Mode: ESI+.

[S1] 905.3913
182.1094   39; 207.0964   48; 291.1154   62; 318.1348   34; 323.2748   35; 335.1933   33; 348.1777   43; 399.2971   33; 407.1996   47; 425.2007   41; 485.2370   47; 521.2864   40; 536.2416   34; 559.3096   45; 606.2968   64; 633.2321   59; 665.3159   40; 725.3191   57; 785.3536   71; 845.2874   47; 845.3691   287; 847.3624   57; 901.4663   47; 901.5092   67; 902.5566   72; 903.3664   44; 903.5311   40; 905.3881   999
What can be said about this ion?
Neutral losses: C2H4O2 to 845.3691, C6H12O6 to 725.3191. Elutes at 4.4 min.

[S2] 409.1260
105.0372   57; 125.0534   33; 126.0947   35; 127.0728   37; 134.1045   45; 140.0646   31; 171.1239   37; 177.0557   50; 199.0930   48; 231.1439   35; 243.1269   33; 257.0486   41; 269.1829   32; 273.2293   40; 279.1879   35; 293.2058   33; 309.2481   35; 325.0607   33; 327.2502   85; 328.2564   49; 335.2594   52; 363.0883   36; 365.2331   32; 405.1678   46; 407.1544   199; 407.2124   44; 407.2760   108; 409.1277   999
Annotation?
Tentative composition C21H22NaO7+. Elutes at 4.4 min.

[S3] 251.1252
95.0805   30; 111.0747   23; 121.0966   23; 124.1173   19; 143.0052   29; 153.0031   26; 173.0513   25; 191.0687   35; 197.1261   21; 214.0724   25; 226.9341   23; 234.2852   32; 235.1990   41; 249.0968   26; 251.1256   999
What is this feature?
Tentative composition C12H20NaO4+. This scan alone may not settle the call. Elutes at 4.3 min.

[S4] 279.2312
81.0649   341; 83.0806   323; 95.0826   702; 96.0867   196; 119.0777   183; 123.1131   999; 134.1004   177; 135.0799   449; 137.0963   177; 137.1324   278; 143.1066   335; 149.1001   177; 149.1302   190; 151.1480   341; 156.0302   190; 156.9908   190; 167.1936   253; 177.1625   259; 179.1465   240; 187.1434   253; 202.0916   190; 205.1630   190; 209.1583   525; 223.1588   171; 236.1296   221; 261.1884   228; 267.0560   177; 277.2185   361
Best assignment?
Fragments with one fitting formula: 151.1480 C11H19+, 137.1324 C10H17+. Elutes at 4.5 min.

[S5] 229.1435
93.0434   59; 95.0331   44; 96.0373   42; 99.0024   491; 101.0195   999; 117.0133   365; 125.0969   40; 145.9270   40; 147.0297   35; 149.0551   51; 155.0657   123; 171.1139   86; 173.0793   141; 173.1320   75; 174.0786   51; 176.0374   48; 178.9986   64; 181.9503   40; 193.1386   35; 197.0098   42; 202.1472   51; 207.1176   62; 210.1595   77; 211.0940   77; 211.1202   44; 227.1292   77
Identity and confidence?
Composition C12H21O4+; not identified further. This scan alone may not settle the call. Much of the strong signal is not assigned to this ion. Elutes at 4.3 min.

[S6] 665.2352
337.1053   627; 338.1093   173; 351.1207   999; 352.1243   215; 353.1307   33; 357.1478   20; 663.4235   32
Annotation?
Ranked ion formulas (unconfirmed): C37H38NaO10+ 0.18; C39H37O10+ 0.17. Elutes at 4.4 min.

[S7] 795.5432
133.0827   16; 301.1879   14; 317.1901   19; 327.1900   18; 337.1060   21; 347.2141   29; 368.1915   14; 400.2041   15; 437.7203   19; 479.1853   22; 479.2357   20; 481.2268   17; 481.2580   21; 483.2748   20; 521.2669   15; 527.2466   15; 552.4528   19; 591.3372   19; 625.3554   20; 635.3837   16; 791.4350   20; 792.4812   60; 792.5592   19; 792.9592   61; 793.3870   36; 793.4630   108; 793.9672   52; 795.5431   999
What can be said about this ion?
Tentative composition C39H80NaO14+. Another ion of the same compound would help confirm this. Elutes at 4.4 min.

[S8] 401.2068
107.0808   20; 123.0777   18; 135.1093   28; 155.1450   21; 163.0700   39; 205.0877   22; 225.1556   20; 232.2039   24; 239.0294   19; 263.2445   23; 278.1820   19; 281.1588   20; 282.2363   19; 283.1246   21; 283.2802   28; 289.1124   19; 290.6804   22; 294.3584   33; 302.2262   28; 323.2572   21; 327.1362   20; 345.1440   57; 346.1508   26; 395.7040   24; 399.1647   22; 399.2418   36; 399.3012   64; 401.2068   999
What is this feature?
Neutral losses: C4H8 to 345.1440. Elutes at 4.4 min.

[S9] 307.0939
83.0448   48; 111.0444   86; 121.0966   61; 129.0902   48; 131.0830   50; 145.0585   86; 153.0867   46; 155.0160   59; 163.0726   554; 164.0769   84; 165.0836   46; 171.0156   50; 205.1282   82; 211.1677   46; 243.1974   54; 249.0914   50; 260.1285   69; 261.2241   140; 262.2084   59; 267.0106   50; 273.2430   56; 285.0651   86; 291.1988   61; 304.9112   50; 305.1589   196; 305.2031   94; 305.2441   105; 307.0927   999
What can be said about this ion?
Tentative composition C17H16NaO4+. Elutes at 4.4 min.

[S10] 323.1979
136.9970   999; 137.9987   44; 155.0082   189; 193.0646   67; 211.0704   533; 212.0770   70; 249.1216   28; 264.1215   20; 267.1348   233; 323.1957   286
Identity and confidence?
Tentative composition C15H32O5P+. This scan alone may not settle the call. Elutes at 4.4 min.

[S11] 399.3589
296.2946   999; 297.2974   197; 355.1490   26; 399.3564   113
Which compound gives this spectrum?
Likely pendecamaine, CCCCCCCCCCCCCCCC(=O)NCCC[N+](C)(C)CC(=O)[O-] or a close isomer (C23H46N2O3, [M+H]+). Estimated probability 0.80. Elutes at 4.4 min.
Ranked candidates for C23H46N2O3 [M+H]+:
pendecamaine, CCCCCCCCCCCCCCCC(=O)NCCC[N+](C)(C)CC(=O)[O-] (0.80)
none of these (0.20)
Peaks:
399.3564 C23H47N2O3+ (precursor)
296.2946 C19H38NO+

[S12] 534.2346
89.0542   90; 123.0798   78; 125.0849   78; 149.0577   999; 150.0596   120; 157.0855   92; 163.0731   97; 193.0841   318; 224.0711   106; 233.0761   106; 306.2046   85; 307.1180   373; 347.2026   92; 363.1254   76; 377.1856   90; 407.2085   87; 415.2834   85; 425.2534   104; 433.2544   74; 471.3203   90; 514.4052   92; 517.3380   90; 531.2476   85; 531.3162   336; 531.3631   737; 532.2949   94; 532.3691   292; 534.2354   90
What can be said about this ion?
C27H36NO10+; most likely C27H32O10 as [M+NH4]+. No structure assigned. Likely class: Benzene and substituted derivatives. This scan alone may not settle the call. Estimated probability 0.90. Elutes at 4.4 min.
Ranked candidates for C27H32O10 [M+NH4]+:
O=C(CCCC(=O)OCCOCCOC(=O)c1ccccc1)OCCOCCOC(=O)c1ccccc1 (in silico) (0.18)
none of these (0.82)
Peaks:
534.2354 C27H36NO10+ (precursor)
363.1254 C15H23O10+
307.1180 C16H19O6+
306.2046 C18H28NO3+
224.0711 C14H10NO2+
193.0841 C11H13O3+
163.0731 C10H11O2+
157.0855 C8H13O3+
149.0577 C9H9O2+
123.0798 C8H11O+

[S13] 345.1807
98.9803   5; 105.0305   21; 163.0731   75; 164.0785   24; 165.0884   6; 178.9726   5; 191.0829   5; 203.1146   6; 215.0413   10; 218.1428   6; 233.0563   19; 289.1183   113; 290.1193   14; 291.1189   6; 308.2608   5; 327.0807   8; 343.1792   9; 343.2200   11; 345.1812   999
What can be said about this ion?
C19H25N2O4+; most likely C19H24N2O4 as [M+H]+. No structure assigned. This scan alone may not settle the call. Estimated probability 0.73. Elutes at 4.4 min.
Peaks:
289.1183 C15H17N2O4+ (C4H8 lost)
233.0563 C11H9N2O4+
163.0731 C10H11O2+
105.0305 C2H5N2O3+

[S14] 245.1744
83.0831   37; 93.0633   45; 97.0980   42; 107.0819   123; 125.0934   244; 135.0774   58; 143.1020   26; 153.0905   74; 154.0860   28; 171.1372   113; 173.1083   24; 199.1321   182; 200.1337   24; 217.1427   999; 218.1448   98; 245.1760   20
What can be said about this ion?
Tentatively Diethyl azelate, CCOC(=O)CCCCCCCC(=O)OCC (C13H24O4, [M+H]+). This scan alone may not settle the call. Estimated probability 0.65. Elutes at 4.3 min.
Ranked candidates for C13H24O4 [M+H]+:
Diethyl azelate, CCOC(=O)CCCCCCCC(=O)OCC (0.65)
none of these (0.35)
Peaks:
245.1760 C13H25O4+ (precursor)
217.1427 C11H21O4+ (C2H4 lost)
199.1321 C11H19O3+ (C2H6O lost)
171.1372 C10H19O2+ (C3H6O2 lost)

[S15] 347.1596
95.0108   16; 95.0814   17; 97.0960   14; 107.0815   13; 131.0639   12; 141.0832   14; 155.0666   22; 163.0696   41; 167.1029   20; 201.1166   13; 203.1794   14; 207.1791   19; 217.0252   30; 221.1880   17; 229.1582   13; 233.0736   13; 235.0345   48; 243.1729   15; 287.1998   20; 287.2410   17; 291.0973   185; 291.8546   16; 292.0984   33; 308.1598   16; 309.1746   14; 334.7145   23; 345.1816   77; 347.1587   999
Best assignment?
Tentative composition C14H29NaO6P+. This scan alone may not settle the call. Estimated probability 0.79. Elutes at 4.4 min.
Peaks:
347.1587 C14H29NaO6P+ (precursor)
291.0973 C10H21NaO6P+ (C4H8 lost)
235.0345 C6H13NaO6P+
221.1880 C13H26NaO+
167.1029 C8H16NaO2+
155.0666 C6H12NaO3+

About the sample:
Organism or sample type: Homo sapiens
MS platform: maXis
Sample metadata: material: skin; clinical group: healthy
Study: DrugMetabolism
